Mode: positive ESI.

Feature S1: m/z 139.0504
52.9263 | 4
56.9652 | 28
64.9714 | 4
93.0450 | 27 C5H5N2+ (CH2O2 lost)
95.0602 | 8 C5H7N2+ (CO2 lost)
121.0399 | 100 C6H5N2O+ (H2O lost)
139.0504 | 67 precursor
ID: Likely Urocanic acid, O=C(O)C=Cc1cnc[nH]1 (C6H6N2O2, [M+H]+). Class: Azoles. Estimated probability 0.89. Eluted at 99 s.
Chance of each structure for C6H6N2O2 [M+H]+: Urocanic acid, O=C(O)C=Cc1cnc[nH]1 0.89; 2-(1H-pyrimidin-6-ylidene)acetic acid, O=C(O)C=C1C=CN=CN1 0.04; something else 0.07

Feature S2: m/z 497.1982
63.9172 | 4
67.9345 | 4
84.0446 | 32 C4H6NO+
96.0446 | 29 C5H6NO+
98.0600 | 5 C5H8NO+
126.0553 | 29 C6H8NO2+
131.8232 | 4
138.0551 | 100 C7H8NO2+
144.0655 | 9 C6H10NO3+
160.0553 | 5
168.0651 | 6 C8H10NO3+
186.0758 | 10 C8H12NO4+
198.9347 | 5
204.0874 | 89 C8H14NO5+
222.0970 | 9 C8H16NO6+
276.1086 | 23 C11H18NO7+
283.7366 | 5
383.3004 | 5
411.9612 | 5
479.1883 | 18 C19H31N2O12+ (H2O lost)
497.1996 | 9 precursor
ID: [M+H]+ of C19H32N2O13; probably (NAG)(NAM)-None, CC(=O)NC1C(OC2C(CO)OC(O)C(NC(C)=O)C2OC(C)C(=O)O)OC(CO)C(O)C1O or a near isomer. Class: Organooxygen compounds. Estimated probability 0.76. Eluted at 246 s.
Chance of each structure for C19H32N2O13 [M+H]+: (NAG)(NAM)-None, CC(=O)NC1C(OC2C(CO)OC(O)C(NC(C)=O)C2OC(C)C(=O)O)OC(CO)C(O)C1O 0.23; beta-MurNAc-(1->4)-GlcpNAc, CC(=O)NC1C(O)OC(CO)C(OC2OC(CO)C(O)C(OC(C)C(=O)O)C2NC(C)=O)C1O 0.15; something else 0.62

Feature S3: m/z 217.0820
56.0501 | 7 C3H6N+ (C5H7NO5 lost)
60.0448 | 35 C2H6NO+ (C6H7NO4 lost)
70.0290 | 3
84.0446 | 81 C4H6NO+ (C4H7NO4 lost)
88.0396 | 8 C3H6NO2+ (C5H7NO3 lost)
98.0602 | 2
106.0501 | 100 C3H8NO3+ (C5H5NO2 lost)
116.0346 | 7 C4H6NO3+ (C4H7NO2 lost)
126.0553 | 10 C6H8NO2+ (C2H5NO3 lost)
171.0769 | 6 C7H11N2O3+ (CH2O2 lost)
199.0718 | 16 C8H11N2O4+ (H2O lost)
217.0827 | 24 precursor
ID: Tentatively O=C1CCC(C(=O)NC(CO)C(=O)O)N1 or a related isomer (C8H12N2O5, [M+H]+). Class: Carboxylic acids and derivatives. Estimated probability 0.57. Eluted at 133 s.
Chance of each structure: O=C1CCC(C(=O)NC(CO)C(=O)O)N1 as [M+H]+ 0.57; H-glu-ser-oh, NC(CCC(=O)O)C(=O)NC(CO)C(=O)O as [M+H-H2O]+ 0.09; something else 0.34

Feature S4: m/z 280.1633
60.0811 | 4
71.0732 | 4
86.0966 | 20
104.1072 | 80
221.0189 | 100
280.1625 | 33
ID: Small ions: 104.1072 C5H14NO+, 86.0966 C5H12N+. Often a marker: 104.1072 (choline), 86.0966 (leucine or isoleucine immonium); isomers are possible. Formula: undetermined. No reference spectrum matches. Eluted at 78 s.

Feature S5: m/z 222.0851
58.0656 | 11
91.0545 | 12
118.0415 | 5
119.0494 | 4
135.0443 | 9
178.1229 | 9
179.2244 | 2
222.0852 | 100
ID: Small ions: 58.0656 C3H8N+. Ranked ion formulas (unconfirmed): C8H13N3NaO3+ 0.08. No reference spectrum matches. Eluted at 146 s.

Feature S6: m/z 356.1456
68.0497 | 11 C4H6N+
70.0654 | 100 C4H8N+
84.0447 | 15 C4H6NO+
84.0811 | 12 C5H10N+
96.0447 | 11 C5H6NO+
102.0551 | 7 C4H8NO2+
102.0916 | 2
114.0553 | 10 C5H8NO2+
116.0709 | 31 C5H10NO2+
130.0868 | 3
183.1130 | 7 C9H15N2O2+ (C6H7NO5 lost)
211.1083 | 3
239.1034 | 34 C11H15N2O4+ (C4H7NO3 lost)
241.0815 | 2
259.1299 | 18 C11H19N2O5+ (C4H3NO2 lost)
338.1707 | 4
ID: Ion C15H22N3O7+, likely [M+H]+ of C15H21N3O7; structure open. Estimated probability 0.77. Eluted at 318 s.

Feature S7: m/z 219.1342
60.0448 | 100 C2H6NO+ (C7H13NO3 lost)
86.0966 | 60 C5H12N+ (C4H7NO4 lost)
132.1021 | 59 C6H14NO2+ (C3H5NO2 lost)
173.1289 | 43 C8H17N2O2+ (CH2O2 lost)
211.1129 | 6
219.1338 | 28 precursor
ID: Tentatively Serylleucine, CC(C)CC(NC(=O)C(N)CO)C(=O)O or a related isomer (C9H18N2O4, [M+H]+). Class: Carboxylic acids and derivatives. Estimated probability 0.65. Eluted at 317 s.
Chance of each structure for C9H18N2O4 [M+H]+: Serylleucine, CC(C)CC(NC(=O)C(N)CO)C(=O)O 0.65; Ser-Ile, CCC(C)C(NC(=O)C(N)CO)C(=O)O 0.05; something else 0.30

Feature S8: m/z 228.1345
69.0706 | 5 C5H9+ (C5H9N3O3 lost)
85.0399 | 20 C3H5N2O+ (C7H13NO2 lost)
96.0807 | 6 C6H10N+ (C4H8N2O3 lost)
103.0490 | 5
113.1075 | 11 C6H13N2+ (C4H5NO3 lost)
117.0382 | 5
135.8485 | 5
141.1031 | 40 C7H13N2O+ (C3H5NO2 lost)
172.7854 | 5
211.1079 | 100 C10H15N2O3+ (NH3 lost)
228.1354 | 8 precursor
ID: Ion C10H18N3O3+, likely [M+H]+ of C10H17N3O3; structure open. Class: Carboxylic acids and derivatives. Estimated probability 0.88. Eluted at 342 s.
Chance of each structure for C10H17N3O3 [M+H]+: Cordycedipeptide A, CCC(C)C1NC(=O)C(CC(N)=O)NC1=O 0.39; CC(C)CC1NC(=O)C(CC(N)=O)NC1=O 0.20; something else 0.41

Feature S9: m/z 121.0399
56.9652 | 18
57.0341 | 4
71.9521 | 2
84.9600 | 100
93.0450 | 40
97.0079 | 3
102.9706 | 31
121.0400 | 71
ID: Best ion formula, uncertain: C6H5N2O+. Some main peaks are unassigned, so the spectrum may be mixed. Eluted at 136 s.

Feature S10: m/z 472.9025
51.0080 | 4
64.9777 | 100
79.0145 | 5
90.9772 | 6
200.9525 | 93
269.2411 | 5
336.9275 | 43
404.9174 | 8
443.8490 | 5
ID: Reads as inorganic or metal-containing ion. Estimated probability 0.80. Eluted at 76 s.

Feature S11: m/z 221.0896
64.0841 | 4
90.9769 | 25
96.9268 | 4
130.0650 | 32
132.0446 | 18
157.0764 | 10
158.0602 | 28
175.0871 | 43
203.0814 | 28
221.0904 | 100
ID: Ion formula C9H14N2NaO3+; adduct and structure open. Another ion of the same compound would help confirm this. Eluted at 246 s.

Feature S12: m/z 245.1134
70.0654 | 100 C4H8N+ (C6H9NO5 lost)
84.0448 | 9 C4H6NO+ (C6H11NO4 lost)
116.0704 | 4
209.0559 | 6
227.1028 | 14 C10H15N2O4+ (H2O lost)
245.1138 | 62 precursor
ID: [M+H]+ of C10H16N2O5; probably Prolylglutamic acid, O=C(O)CCC(NC(=O)C1CCCN1)C(=O)O or a near isomer. Class: Carboxylic acids and derivatives. Estimated probability 0.71. Eluted at 92 s.
Chance of each structure for C10H16N2O5 [M+H]+: Prolylglutamic acid, O=C(O)CCC(NC(=O)C1CCCN1)C(=O)O 0.71; something else 0.29

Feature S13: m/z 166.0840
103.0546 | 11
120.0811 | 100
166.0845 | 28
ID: Ion formula C7H13NNaO2+; adduct and structure open. Another ion of the same compound would help confirm this. Eluted at 305 s.

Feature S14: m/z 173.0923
55.9348 | 21
70.0654 | 100 C4H8N+ (C3H5NO3 lost)
71.9295 | 3
72.0446 | 4 C3H6NO+ (C4H7NO2 lost)
72.0810 | 6 C4H10N+ (C3H3NO3 lost)
72.9374 | 4
90.9480 | 2
98.9844 | 2
105.9351 | 10
113.1074 | 9
113.9641 | 5
114.0916 | 28 C6H12NO+ (CHNO2 lost)
115.0870 | 5 C5H11N2O+ (C2H2O2 lost)
116.0708 | 33 C5H10NO2+ (C2H3NO lost)
122.0195 | 5
123.9457 | 3
127.0869 | 5 C6H11N2O+ (CH2O2 lost)
128.9510 | 27
146.9617 | 15
150.0145 | 5
156.1133 | 14
173.0922 | 34 precursor
ID: [M+H]+ of C7H12N2O3; probably Glycyl-L-proline, NCC(=O)N1CCCC1C(=O)O or a near isomer. Class: Carboxylic acids and derivatives. This scan alone may not settle the call. Estimated probability 0.79. Eluted at 92 s.
Chance of each structure for C7H12N2O3 [M+H]+: Glycyl-L-proline, NCC(=O)N1CCCC1C(=O)O 0.79; something else 0.21

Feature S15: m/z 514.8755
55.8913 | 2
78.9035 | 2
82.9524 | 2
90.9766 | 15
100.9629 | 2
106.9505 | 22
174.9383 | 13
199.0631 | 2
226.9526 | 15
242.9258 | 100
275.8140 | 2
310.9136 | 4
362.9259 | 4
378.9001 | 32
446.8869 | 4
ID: Reads as inorganic or metal-containing ion. Estimated probability 0.80. Eluted at 74 s.

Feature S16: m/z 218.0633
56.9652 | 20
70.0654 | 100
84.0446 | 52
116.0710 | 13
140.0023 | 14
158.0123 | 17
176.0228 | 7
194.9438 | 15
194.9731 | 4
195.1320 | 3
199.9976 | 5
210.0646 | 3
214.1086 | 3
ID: Small ions: 116.0710 C5H10NO2+. Ranked ion formulas (unconfirmed): C12H12NOS+ 0.09. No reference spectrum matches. Eluted at 320 s.

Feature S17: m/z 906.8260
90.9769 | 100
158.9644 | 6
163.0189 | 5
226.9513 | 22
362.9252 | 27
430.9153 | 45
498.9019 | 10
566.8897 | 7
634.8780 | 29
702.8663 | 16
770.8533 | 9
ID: Reads as salt cluster ion (C13H13O26Na14+). Estimated probability 0.80. Eluted at 73 s.

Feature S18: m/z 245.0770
56.0499 | 4
70.0656 | 3
74.0237 | 17 C2H4NO2+ (C7H9NO4 lost)
84.0446 | 100 C4H6NO+ (C5H7NO5 lost)
88.0394 | 27 C3H6NO2+ (C6H7NO4 lost)
116.0343 | 4 C4H6NO3+ (C5H7NO3 lost)
116.0708 | 3
134.0450 | 71 C4H8NO4+ (C5H5NO2 lost)
135.1265 | 2
181.0611 | 11 C8H9N2O3+ (CH2O2 + H2O lost)
199.0718 | 5 C8H11N2O4+ (CH2O2 lost)
219.9689 | 2
227.0660 | 15 C9H11N2O5+ (H2O lost)
227.1032 | 11
245.0774 | 35 precursor
ID: Tentatively PyroGlu-Asp, O=C(O)CC(NC(=O)C1CCC(=O)N1)C(=O)O or a related isomer (C9H12N2O6, [M+H]+). Estimated probability 0.66. Eluted at 154 s.
Chance of each structure for C9H12N2O6 [M+H]+: PyroGlu-Asp, O=C(O)CC(NC(=O)C1CCC(=O)N1)C(=O)O 0.66; something else 0.34

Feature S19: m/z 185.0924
60.0448 | 21 C2H6NO+ (C6H7NO2 lost)
70.0654 | 100 C4H8N+ (C4H5NO3 lost)
84.9599 | 19
98.0603 | 6 C5H8NO+ (C3H5NO2 lost)
102.9705 | 4
116.9720 | 4
117.9801 | 5
125.0710 | 2
139.0870 | 11 C7H11N2O+ (CH2O2 lost)
143.9972 | 5
157.0976 | 24 C7H13N2O2+ (CO lost)
161.9703 | 2
167.0820 | 4
185.0926 | 81 precursor
ID: Ion formula C8H13N2O3+; adduct and structure open. Class: Carboxylic acids and derivatives. This scan alone may not settle the call. Estimated probability 0.98. Eluted at 235 s.
Chance of each structure for C8H12N2O3 [M+H]+: O=C1NC(CO)C(=O)N2CCCC12 0.43; something else 0.57

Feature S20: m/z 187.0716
55.9348 | 4
56.0500 | 4 C3H6N+ (C4H5NO4 lost)
76.0395 | 20 C2H6NO2+ (C5H5NO2 lost)
84.0446 | 100 C4H6NO+ (C3H5NO3 lost)
88.0218 | 4
90.9479 | 3
119.9756 | 3
163.9410 | 3
176.9816 | 4
181.9514 | 3
187.0716 | 11 precursor
ID: Best ion formula, uncertain: C7H11N2O4+. The call may need more than this one scan. Estimated probability 0.84. Eluted at 151 s.
Chance of each structure: NC(CCC(=O)O)C(=O)NCC(=O)O as [M+H-H2O]+ 0.20; Pyroglutamylglycine, O=C(O)CNC(=O)C1CCC(O)=N1 as [M+H]+ 0.13; something else 0.67

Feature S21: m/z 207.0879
71.0494 | 15 C4H7O+ (C5H4N4O lost)
117.8894 | 3
137.0461 | 100 C5H5N4O+ (C4H6O lost)
202.8856 | 3
207.0880 | 78 precursor
ID: Ion C9H11N4O2+, likely [M+H]+ of C9H10N4O2; structure open. Estimated probability 0.89. Eluted at 304 s.

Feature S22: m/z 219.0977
56.0502 | 5 C3H6N+ (C5H9NO5 lost)
84.0448 | 48 C4H6NO+ (C4H9NO4 lost)
84.0490 | 7
84.0808 | 20 C5H10N+ (C3H5NO5 lost)
102.0551 | 9 C4H8NO2+ (C4H7NO3 lost)
112.0760 | 34 C6H10NO+ (C2H5NO4 lost)
130.0499 | 15 C5H8NO3+ (C3H7NO2 lost)
148.0607 | 100 C5H10NO4+ (C3H5NO lost)
149.1343 | 5
167.0746 | 4
184.0608 | 7 C8H10NO4+ (H2O + NH3 lost)
201.0872 | 7 C8H13N2O4+ (H2O lost)
219.0980 | 27 precursor
ID: [M+H]+ of C8H14N2O5; probably Alanine glutamate, CC(N)C(=O)NC(CCC(=O)O)C(=O)O or a near isomer. Class: Carboxylic acids and derivatives. Estimated probability 0.80. Eluted at 92 s.
Chance of each structure for C8H14N2O5 [M+H]+: Alanine glutamate, CC(N)C(=O)NC(CCC(=O)O)C(=O)O 0.80; something else 0.20

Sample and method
Source: Camellia sinensis
MS platform: Thermo Q-Exactive Focus
Material: dark tea leaves
Data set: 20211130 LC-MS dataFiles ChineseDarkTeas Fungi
